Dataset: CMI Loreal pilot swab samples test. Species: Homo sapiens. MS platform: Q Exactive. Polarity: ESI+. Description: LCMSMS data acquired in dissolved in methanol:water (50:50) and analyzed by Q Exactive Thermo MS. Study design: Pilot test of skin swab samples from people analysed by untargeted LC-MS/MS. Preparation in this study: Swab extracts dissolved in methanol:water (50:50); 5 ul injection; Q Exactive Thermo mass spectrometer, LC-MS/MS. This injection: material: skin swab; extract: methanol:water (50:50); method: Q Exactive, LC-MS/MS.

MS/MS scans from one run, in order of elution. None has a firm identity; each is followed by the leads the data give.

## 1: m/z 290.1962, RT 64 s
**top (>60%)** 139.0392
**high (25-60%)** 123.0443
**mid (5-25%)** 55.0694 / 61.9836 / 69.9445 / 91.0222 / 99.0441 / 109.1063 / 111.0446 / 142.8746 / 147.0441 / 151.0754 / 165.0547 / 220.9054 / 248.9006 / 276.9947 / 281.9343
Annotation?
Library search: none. No formula scored well. Low-mass fragments fit 99.0441 C5H7O2+.

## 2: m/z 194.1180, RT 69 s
**top (>60%)** 194.1181 [C11H16NO2+ (precursor)]
**high (25-60%)** 89.0597 / 135.0445 [C8H7O2+]
**mid (5-25%)** 55.0214 / 58.0656 [C3H8N+] / 70.0653 [C4H8N+] / 82.9333 / 87.0441 [C4H7O2+] / 93.9588 / 113.0605 [C6H9O2+] / 113.9640 / 120.0808 [C8H10N+] / 121.1009 [C9H13+] / 125.9645 / 126.9721 / 131.9512 / 133.0862 / 141.9709 / 142.9785 / 149.0598 [C9H9O2+] / 164.0712 [C9H10NO2+] / 170.9732 / 172.9779 / 177.0912 [C11H13O2+]
Annotation?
Ion formula probably C11H16NO2+. This spectrum alone may not be enough to confirm it. (p = 0.69).
Possible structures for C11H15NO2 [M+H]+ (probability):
  Butyl 4-aminobenzoate, CCCCOC(=O)c1ccc(N)cc1: 12%
  not listed: 88%

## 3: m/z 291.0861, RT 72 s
**top (>60%)** 139.0393 [C7H7O3+]
**high (25-60%)** 123.0443 [C7H7O2+]
**mid (5-25%)** 71.8756 / 86.8638 / 121.9793 / 134.8319 / 140.0433 / 147.0446 [C9H7O2+] / 149.1315 / 151.0401 [C8H7O3+] / 164.9208 / 165.0549 [C9H9O3+] / 257.2172
What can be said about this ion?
[M+H]+ of C15H14O6, probably epicatechin, Oc1cc(O)c2c(c1)OC(c1ccc(O)c(O)c1)C(O)C2. Likely class: Flavonoids. (p = 0.81).
Possible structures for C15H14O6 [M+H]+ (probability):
  epicatechin, Oc1cc(O)c2c(c1)OC(c1ccc(O)c(O)c1)C(O)C2: 81%
  not listed: 19%

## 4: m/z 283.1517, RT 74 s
**top (>60%)** 283.1514 [C13H24NaO5+ (precursor)]
**high (25-60%)** 89.0597 [C4H9O2+] / 133.0865 [C6H13O3+]
**mid (5-25%)** 80.9481 / 81.0206 / 87.0443 [C4H7O2+] / 97.9773 / 124.1494 / 133.0821 / 164.9209 / 171.8729 / 189.0540 / 218.2434 / 225.1103 [C10H18NaO4+]
Best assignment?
Ion formula probably C13H24NaO5+. This spectrum alone may not be enough to confirm it. (p = 0.72)

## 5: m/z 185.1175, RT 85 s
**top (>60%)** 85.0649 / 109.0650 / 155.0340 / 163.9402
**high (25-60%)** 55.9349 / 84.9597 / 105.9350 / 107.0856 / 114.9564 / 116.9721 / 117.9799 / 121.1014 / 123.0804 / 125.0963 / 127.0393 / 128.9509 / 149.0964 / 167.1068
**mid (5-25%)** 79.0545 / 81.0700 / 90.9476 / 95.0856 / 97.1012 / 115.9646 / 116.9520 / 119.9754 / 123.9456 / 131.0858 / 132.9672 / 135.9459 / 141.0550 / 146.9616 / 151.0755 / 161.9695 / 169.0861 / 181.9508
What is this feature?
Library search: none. No formula scored well. Precursor loses H2O to 167.1068, 2 H2O to 149.0964, C2H4O2 to 125.0963, CH2O2 + H2O to 121.1014. Low-mass fragments fit 169.0861 C9H13O3+, 167.1068 C10H15O2+, 141.0550 C7H9O3+, 127.0393 C6H7O3+, 125.0963 C8H13O+, 123.0804 C8H11O+, 121.1014 C9H13+, 109.0650 C7H9O+, 107.0856 C8H11+, 97.1012 C7H13+, 95.0856 C7H11+, 85.0649 C5H9O+, 81.0700 C6H9+, 79.0545 C6H7+.

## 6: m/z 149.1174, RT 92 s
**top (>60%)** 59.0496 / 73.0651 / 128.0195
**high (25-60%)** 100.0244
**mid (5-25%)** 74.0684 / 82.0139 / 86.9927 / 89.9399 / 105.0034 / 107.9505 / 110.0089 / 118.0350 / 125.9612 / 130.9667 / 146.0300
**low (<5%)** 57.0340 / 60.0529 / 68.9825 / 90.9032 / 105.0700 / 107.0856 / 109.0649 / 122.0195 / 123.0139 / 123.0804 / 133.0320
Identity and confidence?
Ion C7H17O3+, likely [M+H]+ of C7H16O3; structure open. Much of the strong signal is not assigned to this ion.

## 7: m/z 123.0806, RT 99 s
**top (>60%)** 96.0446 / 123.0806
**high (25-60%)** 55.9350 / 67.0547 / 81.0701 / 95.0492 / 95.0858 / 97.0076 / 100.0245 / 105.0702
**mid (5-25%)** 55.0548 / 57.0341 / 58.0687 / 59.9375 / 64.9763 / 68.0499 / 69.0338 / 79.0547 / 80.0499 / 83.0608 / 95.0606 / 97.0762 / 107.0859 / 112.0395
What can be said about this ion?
Composition C8H11O+; not identified further. A better scan would help confirm this.

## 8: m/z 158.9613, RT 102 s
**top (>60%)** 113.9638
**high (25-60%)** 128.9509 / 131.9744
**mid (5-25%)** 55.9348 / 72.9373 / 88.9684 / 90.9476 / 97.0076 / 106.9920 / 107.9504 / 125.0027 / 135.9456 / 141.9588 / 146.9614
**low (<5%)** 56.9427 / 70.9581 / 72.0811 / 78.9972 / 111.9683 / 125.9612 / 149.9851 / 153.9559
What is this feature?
Likely inorganic or metal-containing ion. (p = 0.80)
